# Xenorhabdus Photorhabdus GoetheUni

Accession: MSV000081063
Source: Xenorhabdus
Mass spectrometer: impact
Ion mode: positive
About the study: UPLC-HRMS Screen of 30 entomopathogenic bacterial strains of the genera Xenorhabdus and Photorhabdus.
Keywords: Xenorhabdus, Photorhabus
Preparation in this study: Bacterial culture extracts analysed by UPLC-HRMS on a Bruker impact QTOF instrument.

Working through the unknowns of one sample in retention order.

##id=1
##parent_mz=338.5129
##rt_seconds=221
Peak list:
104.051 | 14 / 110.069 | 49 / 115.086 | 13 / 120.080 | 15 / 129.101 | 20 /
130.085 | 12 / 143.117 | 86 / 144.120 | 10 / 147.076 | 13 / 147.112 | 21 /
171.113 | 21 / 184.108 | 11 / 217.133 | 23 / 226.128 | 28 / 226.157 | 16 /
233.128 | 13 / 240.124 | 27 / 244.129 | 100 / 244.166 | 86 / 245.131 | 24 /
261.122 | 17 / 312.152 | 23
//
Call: Small ions: 115.086 C5H11N2O+.

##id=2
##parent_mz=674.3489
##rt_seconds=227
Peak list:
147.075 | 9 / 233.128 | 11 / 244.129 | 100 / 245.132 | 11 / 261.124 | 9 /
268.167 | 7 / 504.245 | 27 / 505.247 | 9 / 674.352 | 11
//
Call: Tentatively CC(N)C(=O)NC(C(=O)N1CCCC1C(=O)NC(Cc1ccc(O)cc1)C(=O)N1CCCC1C(=O)NC(CCC(N)=O)C(=O)O)C(C)C or a related isomer (C32H47N7O9, [M+H]+). Confidence 0.51.
Chance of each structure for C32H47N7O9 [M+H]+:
  CC(N)C(=O)NC(C(=O)N1CCCC1C(=O)NC(Cc1ccc(O)cc1)C(=O)N1CCCC1C(=O)NC(CCC(N)=O)C(=O)O)C(C)C (51%)
  something else (49%)
Fragment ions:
  m/z 674.352 C32H48N7O9+ (precursor)
  m/z 268.167 C18H22NO+
  m/z 261.124 C19H17O+
  m/z 147.075 C5H11N2O3+

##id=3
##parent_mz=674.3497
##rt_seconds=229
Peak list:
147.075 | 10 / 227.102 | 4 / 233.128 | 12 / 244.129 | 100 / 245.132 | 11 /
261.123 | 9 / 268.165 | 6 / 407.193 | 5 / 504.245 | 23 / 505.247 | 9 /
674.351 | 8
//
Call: Tentatively CC(N)C(=O)NC(C(=O)N1CCCC1C(=O)NC(Cc1ccc(O)cc1)C(=O)N1CCCC1C(=O)NC(CCC(N)=O)C(=O)O)C(C)C or a related isomer (C32H47N7O9, [M+H]+). Confidence 0.51.
Chance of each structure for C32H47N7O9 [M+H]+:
  CC(N)C(=O)NC(C(=O)N1CCCC1C(=O)NC(Cc1ccc(O)cc1)C(=O)N1CCCC1C(=O)NC(CCC(N)=O)C(=O)O)C(C)C (51%)
  something else (49%)
Fragment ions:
  m/z 674.351 C32H48N7O9+ (precursor)
  m/z 147.075 C5H11N2O3+

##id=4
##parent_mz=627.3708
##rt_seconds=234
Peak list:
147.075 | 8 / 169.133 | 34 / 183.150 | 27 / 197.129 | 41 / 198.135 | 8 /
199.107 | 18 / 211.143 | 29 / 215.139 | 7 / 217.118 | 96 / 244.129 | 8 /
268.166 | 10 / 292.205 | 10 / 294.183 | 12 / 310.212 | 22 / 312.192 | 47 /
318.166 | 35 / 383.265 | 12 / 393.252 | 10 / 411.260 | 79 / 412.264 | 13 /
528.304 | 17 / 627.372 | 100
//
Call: Tentatively CCC(C)C(NC(=O)C1CCCN1C(=O)C(N)C(C)C)C(=O)NC(C(=O)N1CCCC1C(=O)NC(C(=O)O)C(C)O)C(C)O or a related isomer (C29H50N6O9, [M+H]+). Class: Polypeptides. Confidence 0.52.
Chance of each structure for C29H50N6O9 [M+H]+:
  CCC(C)C(NC(=O)C1CCCN1C(=O)C(N)C(C)C)C(=O)NC(C(=O)N1CCCC1C(=O)NC(C(=O)O)C(C)O)C(C)O (38%)
  CC(C)CC(NC(=O)C1CCCN1C(=O)C(N)C(C)C)C(=O)NC(C(=O)N1CCCC1C(=O)NC(C(=O)O)C(C)O)C(C)O (in silico) (4%)
  something else (58%)
Fragment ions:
  m/z 627.372 C29H51N6O9+ (precursor)
  m/z 411.260 C20H35N4O5+
  m/z 393.252 C18H37N2O7+
  m/z 312.192 C20H26NO2+
  m/z 294.183 C20H24NO+
  m/z 292.205 C21H26N+
  m/z 211.143 C11H19N2O2+
  m/z 199.107 C9H15N2O3+
  m/z 169.133 C9H17N2O+
  m/z 147.075 C5H11N2O3+

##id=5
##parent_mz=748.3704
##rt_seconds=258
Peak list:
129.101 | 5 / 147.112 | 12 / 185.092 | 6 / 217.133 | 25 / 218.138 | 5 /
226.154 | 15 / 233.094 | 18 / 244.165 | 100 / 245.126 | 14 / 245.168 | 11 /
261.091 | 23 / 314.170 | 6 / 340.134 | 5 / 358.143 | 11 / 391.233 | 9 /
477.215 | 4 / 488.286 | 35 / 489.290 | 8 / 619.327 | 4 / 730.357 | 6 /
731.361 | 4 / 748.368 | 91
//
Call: Likely CSCCC(NC(=O)C(N)CCC(=O)O)C(=O)N1CCCC1C(=O)NC(Cc1ccccc1)C(=O)N1CCCC1C(=O)NC(CCCCN)C(=O)O or a close isomer (C35H53N7O9S, [M+H]+). Class: Polypeptides. Confidence 0.75.
Chance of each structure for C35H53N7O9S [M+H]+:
  CSCCC(NC(=O)C(N)CCC(=O)O)C(=O)N1CCCC1C(=O)NC(Cc1ccccc1)C(=O)N1CCCC1C(=O)NC(CCCCN)C(=O)O (75%)
  something else (25%)
Fragment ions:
  m/z 748.368 C35H54N7O9S+ (precursor)
  m/z 730.357 C35H52N7O8S+ (loss of H2O)
  m/z 245.126 C14H17N2O2+
  m/z 147.112 C6H15N2O2+
  m/z 129.101 C6H13N2O+

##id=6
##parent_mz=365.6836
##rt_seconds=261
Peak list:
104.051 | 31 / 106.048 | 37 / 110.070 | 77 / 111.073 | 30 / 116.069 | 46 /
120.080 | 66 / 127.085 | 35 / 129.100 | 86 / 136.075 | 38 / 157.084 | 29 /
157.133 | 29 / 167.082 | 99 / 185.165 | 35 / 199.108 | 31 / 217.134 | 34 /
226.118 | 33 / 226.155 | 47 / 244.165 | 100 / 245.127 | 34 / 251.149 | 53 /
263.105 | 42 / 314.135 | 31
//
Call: Small ions: 116.069 C5H10NO2+, 106.048 C3H8NO3+.

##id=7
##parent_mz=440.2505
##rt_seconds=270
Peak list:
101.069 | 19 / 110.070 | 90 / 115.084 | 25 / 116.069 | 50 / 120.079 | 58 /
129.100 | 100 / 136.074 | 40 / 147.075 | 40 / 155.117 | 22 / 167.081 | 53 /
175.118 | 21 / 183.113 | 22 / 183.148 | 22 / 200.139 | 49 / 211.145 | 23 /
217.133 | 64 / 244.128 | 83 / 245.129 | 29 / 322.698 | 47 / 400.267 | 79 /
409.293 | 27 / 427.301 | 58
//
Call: Likely formula C20H33N5O6 ([M+H]+, ion C20H34N5O6+). A better scan would help confirm this. Confidence 0.90.
Chance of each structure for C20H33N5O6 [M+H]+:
  CC(C)C(NC(=O)C1CCCN1)C(=O)N1CCCC1C(=O)NC(CCC(N)=O)C(=O)O (in silico) (21%)
  something else (79%)
Fragment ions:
  m/z 217.133 C13H17N2O+
  m/z 211.145 C16H19+
  m/z 183.148 C10H19N2O+
  m/z 183.113 C14H15+
  m/z 175.118 C6H15N4O2+
  m/z 167.081 C8H11N2O2+
  m/z 155.117 C8H15N2O+
  m/z 147.075 C5H11N2O3+
  m/z 136.074 C8H10NO+
  m/z 129.100 C6H13N2O+
  m/z 120.079 C8H10N+
  m/z 116.069 C5H10NO2+
  m/z 110.070 C5H8N3+
  m/z 101.069 C4H9N2O+

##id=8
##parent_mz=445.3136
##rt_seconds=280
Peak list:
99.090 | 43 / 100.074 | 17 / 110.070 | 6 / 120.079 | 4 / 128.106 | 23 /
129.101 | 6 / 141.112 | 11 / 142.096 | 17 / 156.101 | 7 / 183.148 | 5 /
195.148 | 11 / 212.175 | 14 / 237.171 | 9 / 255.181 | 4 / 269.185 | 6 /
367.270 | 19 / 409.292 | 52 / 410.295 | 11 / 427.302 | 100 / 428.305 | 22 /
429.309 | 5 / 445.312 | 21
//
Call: Ion formula probably C20H41N6O5+. This ion alone may not settle the call. Confidence 0.76.
Fragment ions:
  m/z 445.312 C20H41N6O5+ (precursor)
  m/z 427.302 C20H39N6O4+ (loss of H2O)
  m/z 409.292 C20H37N6O3+ (loss of 2 H2O)
  m/z 367.270 C19H35N4O3+ (loss of CH6N2O2)
  m/z 237.171 C12H21N4O+
  m/z 195.148 C11H19N2O+
  m/z 183.148 C10H19N2O+
  m/z 156.101 C8H14NO2+
  m/z 142.096 C6H12N3O+
  m/z 141.112 C6H13N4+
  m/z 129.101 C6H13N2O+
  m/z 128.106 C7H14NO+
  m/z 120.079 C8H10N+
  m/z 110.070 C5H8N3+
  m/z 100.074 C5H10NO+
  m/z 99.090 C5H11N2+

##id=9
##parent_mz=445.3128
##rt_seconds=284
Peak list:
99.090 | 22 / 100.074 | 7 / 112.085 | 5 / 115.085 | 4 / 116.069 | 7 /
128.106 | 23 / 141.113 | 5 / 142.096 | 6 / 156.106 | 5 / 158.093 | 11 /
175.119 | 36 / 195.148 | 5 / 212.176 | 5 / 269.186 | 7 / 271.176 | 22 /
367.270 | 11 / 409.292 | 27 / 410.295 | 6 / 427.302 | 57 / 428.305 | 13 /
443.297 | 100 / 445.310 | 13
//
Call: Ion formula probably C20H41N6O5+. This ion alone may not settle the call. Confidence 0.79.
Fragment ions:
  m/z 445.310 C20H41N6O5+ (precursor)
  m/z 427.302 C20H39N6O4+ (loss of H2O)
  m/z 409.292 C20H37N6O3+ (loss of 2 H2O)
  m/z 367.270 C19H35N4O3+ (loss of CH6N2O2)
  m/z 195.148 C11H19N2O+
  m/z 142.096 C6H12N3O+
  m/z 141.113 C6H13N4+
  m/z 128.106 C7H14NO+
  m/z 116.069 C5H10NO2+
  m/z 115.085 C5H11N2O+
  m/z 112.085 C5H10N3+
  m/z 100.074 C5H10NO+
  m/z 99.090 C5H11N2+

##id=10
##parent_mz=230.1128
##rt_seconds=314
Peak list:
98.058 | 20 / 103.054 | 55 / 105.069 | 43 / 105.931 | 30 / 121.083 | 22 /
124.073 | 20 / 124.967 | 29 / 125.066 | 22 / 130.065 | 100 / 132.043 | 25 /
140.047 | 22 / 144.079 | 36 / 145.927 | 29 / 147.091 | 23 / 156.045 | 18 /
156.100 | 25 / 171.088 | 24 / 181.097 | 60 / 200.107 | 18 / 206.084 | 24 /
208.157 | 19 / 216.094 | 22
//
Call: Small ions: 105.069 C8H9+. Ranked ion formulas (unconfirmed): C9H16N3O4+ (58% of fragment height).

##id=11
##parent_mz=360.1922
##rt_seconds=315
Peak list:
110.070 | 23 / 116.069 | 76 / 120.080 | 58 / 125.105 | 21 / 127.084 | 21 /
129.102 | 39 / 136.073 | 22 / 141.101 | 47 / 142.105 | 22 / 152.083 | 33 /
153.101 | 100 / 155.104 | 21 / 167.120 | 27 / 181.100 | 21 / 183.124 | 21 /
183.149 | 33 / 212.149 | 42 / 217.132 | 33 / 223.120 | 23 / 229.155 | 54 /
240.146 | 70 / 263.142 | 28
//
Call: Ion formula probably C19H26N3O4+. A better scan would help confirm this. Confidence 0.67.
Chance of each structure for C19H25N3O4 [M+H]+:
  Pro-Pro-Phe, O=C(O)C(Cc1ccccc1)NC(=O)C1CCCN1C(=O)C1CCCN1 (25%)
  Pro-Phe-Pro, O=C(NC(Cc1ccccc1)C(=O)N1CCCC1C(=O)O)C1CCCN1 (6%)
  Phe-Pro-Pro, NC(Cc1ccccc1)C(=O)N1CCCC1C(=O)N1CCCC1C(=O)O (4%)
  something else (65%)
Fragment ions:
  m/z 240.146 C15H18N3+ (loss of C4H8O4)
  m/z 223.120 C15H15N2+ (loss of C4H11NO4)
  m/z 217.132 C13H17N2O+ (loss of C6H9NO3)
  m/z 183.149 C10H19N2O+ (loss of C9H7NO3)
  m/z 181.100 C14H13+ (loss of C5H13N3O4)
  m/z 153.101 C8H13N2O+
  m/z 141.101 C7H13N2O+
  m/z 136.073 C8H10NO+
  m/z 129.102 C6H13N2O+
  m/z 127.084 C6H11N2O+
  m/z 125.105 C7H13N2+
  m/z 120.080 C8H10N+
  m/z 116.069 C5H10NO2+
  m/z 110.070 C5H8N3+

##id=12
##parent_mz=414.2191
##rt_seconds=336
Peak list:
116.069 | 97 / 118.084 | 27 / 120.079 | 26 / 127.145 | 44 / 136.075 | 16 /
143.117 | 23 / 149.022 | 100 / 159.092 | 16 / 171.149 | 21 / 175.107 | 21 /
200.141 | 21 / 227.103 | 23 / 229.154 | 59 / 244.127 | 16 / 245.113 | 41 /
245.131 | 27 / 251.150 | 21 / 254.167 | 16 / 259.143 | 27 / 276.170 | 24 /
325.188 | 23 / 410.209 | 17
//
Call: Small ions: 127.145 C9H19+, 118.084 C5H12NO2+, 116.069 C5H10NO2+. Ranked ion formulas (unconfirmed): C23H32N3O2S+ (96% of fragment height).

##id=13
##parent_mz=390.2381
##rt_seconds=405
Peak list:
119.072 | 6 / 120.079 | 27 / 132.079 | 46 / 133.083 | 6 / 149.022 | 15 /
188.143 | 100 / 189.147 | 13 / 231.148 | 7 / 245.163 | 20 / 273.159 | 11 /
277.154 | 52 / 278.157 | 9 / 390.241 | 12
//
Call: Ion formula probably C21H32N3O4+. Confidence 0.78.
Fragment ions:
  m/z 273.159 C16H21N2O2+ (loss of C5H11NO2)
  m/z 245.163 C15H21N2O+ (loss of C6H11NO3)
  m/z 231.148 C14H19N2O+ (loss of C7H13NO3)
  m/z 188.143 C13H18N+
  m/z 149.022 C8H5O3+
  m/z 132.079 C9H10N+
  m/z 120.079 C8H10N+

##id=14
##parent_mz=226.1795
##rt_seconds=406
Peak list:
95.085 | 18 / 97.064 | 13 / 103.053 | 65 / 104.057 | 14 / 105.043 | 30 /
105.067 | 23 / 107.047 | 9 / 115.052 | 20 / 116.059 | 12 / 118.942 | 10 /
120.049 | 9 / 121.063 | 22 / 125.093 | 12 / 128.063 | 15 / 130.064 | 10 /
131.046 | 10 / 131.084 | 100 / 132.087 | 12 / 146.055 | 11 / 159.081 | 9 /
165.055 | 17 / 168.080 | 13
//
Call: Ion formula probably C13H24NO2+. Confidence 0.59.
Fragment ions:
  m/z 131.084 C10H11+ (loss of C3H13NO2)
  m/z 125.093 C8H13O+ (loss of C5H11NO)
  m/z 121.063 C8H9O+ (loss of C5H15NO)
  m/z 115.052 C9H7+ (loss of C4H17NO2)
  m/z 105.067 C8H9+ (loss of C5H15NO2)
  m/z 103.053 C8H7+ (loss of C5H17NO2)
  m/z 97.064 C6H9O+ (loss of C7H15NO)
  m/z 95.085 C7H11+ (loss of C6H13NO2)

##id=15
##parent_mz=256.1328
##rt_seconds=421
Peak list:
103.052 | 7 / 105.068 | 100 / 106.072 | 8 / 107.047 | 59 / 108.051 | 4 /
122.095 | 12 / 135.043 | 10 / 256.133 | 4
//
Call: Tentatively 2-(2-hydroxyphenyl)-N-(2-phenylethyl)acetamide, O=C(Cc1ccccc1O)NCCc1ccccc1 (C16H17NO2, [M+H]+). Confidence 0.68.
Chance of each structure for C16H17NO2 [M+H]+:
  2-(2-hydroxyphenyl)-N-(2-phenylethyl)acetamide, O=C(Cc1ccccc1O)NCCc1ccccc1 (68%)
  something else (32%)
Fragment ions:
  m/z 256.133 C16H18NO2+ (precursor)
  m/z 135.043 C8H7O2+ (loss of C8H11N)
  m/z 122.095 C8H12N+ (loss of C8H6O2)
  m/z 107.047 C7H7O+ (loss of C9H11NO)
  m/z 105.068 C8H9+ (loss of C8H9NO2)
  m/z 103.052 C8H7+ (loss of C8H11NO2)

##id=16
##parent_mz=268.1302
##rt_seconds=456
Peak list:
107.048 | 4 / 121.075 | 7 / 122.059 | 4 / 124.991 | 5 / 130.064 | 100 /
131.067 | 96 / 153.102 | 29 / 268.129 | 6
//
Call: Ranked ion formulas (unconfirmed): C9H22N3O4S+ (82% of fragment height).

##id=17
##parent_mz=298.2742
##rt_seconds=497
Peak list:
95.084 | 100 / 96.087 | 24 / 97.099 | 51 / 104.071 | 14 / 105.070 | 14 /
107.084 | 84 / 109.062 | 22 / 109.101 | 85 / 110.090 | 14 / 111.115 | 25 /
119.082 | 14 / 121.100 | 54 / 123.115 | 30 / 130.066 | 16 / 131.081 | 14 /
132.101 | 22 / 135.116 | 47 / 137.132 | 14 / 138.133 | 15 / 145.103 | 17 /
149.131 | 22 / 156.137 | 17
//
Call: Ion formula probably C18H36NO2+. Confidence 0.59.
Fragment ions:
  m/z 156.137 C9H18NO+ (loss of C9H18O)
  m/z 149.131 C11H17+ (loss of C7H19NO2)
  m/z 137.132 C10H17+ (loss of C8H19NO2)
  m/z 135.116 C10H15+ (loss of C8H21NO2)
  m/z 132.101 C6H14NO2+ (loss of C12H22)
  m/z 123.115 C9H15+ (loss of C9H21NO2)
  m/z 121.100 C9H13+ (loss of C9H23NO2)
  m/z 111.115 C8H15+ (loss of C10H21NO2)
  m/z 109.101 C8H13+ (loss of C10H23NO2)
  m/z 109.062 C7H9O+ (loss of C11H27NO)
  m/z 107.084 C8H11+ (loss of C10H25NO2)
  m/z 105.070 C8H9+ (loss of C10H27NO2)
  m/z 97.099 C7H13+
  m/z 95.084 C7H11+

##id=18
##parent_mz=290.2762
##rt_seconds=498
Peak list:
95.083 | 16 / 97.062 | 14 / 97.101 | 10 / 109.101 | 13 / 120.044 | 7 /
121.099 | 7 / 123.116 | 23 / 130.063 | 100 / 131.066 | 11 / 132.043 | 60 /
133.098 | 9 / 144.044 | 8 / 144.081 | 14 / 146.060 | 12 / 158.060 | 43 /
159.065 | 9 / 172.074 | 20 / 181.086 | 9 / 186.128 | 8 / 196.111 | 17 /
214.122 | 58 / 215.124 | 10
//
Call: No annotation.

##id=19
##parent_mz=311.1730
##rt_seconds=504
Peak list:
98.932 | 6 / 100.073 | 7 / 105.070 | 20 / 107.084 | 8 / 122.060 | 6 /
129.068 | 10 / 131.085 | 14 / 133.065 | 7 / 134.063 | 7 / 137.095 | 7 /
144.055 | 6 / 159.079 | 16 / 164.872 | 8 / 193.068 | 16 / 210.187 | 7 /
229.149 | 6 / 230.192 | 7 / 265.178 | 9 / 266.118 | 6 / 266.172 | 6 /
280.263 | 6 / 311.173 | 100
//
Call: Ion formula probably C19H23N2O2+.

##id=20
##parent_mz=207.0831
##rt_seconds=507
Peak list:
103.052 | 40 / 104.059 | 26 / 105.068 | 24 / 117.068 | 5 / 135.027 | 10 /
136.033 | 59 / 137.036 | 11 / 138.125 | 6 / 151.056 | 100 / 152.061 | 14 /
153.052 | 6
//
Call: Ion formula probably C12H15OS+. Confidence 0.57.
Fragment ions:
  m/z 151.056 C9H11S+ (loss of C3H4O)
  m/z 135.027 C8H7S+ (loss of C4H8O)
  m/z 117.068 C9H9+ (loss of C3H6OS)
  m/z 105.068 C8H9+ (loss of C4H6OS)
  m/z 103.052 C8H7+ (loss of C4H8OS)

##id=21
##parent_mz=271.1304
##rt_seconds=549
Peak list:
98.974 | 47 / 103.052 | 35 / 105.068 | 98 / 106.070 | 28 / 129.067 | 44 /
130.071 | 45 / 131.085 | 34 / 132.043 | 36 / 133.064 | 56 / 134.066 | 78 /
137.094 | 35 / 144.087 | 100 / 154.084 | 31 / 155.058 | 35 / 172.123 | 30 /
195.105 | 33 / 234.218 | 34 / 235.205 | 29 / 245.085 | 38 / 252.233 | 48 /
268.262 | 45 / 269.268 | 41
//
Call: No confident match or formula.

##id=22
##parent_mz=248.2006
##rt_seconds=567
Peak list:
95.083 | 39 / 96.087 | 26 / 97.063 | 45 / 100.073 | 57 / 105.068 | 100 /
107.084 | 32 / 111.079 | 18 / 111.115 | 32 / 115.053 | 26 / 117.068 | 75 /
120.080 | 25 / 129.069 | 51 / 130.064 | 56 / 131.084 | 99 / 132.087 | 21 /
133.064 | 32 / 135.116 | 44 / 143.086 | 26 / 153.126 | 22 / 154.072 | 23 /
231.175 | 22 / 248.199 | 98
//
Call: Tentatively 10-phenyldecanamide, NC(=O)CCCCCCCCCc1ccccc1 (C16H25NO, [M+H]+). Class: Benzene and substituted derivatives. Confidence 0.64.
Chance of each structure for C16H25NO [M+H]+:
  10-phenyldecanamide, NC(=O)CCCCCCCCCc1ccccc1 (64%)
  something else (36%)
Fragment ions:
  m/z 248.199 C16H26NO+ (precursor)
  m/z 153.126 C10H17O+ (loss of C6H9N)
  m/z 135.116 C10H15+ (loss of C6H11NO)
  m/z 133.064 C9H9O+ (loss of C7H17N)
  m/z 131.084 C10H11+ (loss of C6H15NO)
  m/z 130.064 C9H8N+ (loss of C7H18O)
  m/z 129.069 C10H9+ (loss of C6H17NO)
  m/z 120.080 C8H10N+ (loss of C8H16O)
  m/z 117.068 C9H9+ (loss of C7H17NO)
  m/z 115.053 C9H7+ (loss of C7H19NO)
  m/z 111.115 C8H15+ (loss of C8H11NO)
  m/z 111.079 C7H11O+ (loss of C9H15N)
  m/z 107.084 C8H11+ (loss of C8H15NO)
  m/z 105.068 C8H9+ (loss of C8H17NO)
  m/z 97.063 C6H9O+ (loss of C10H17N)
  m/z 95.083 C7H11+ (loss of C9H15NO)
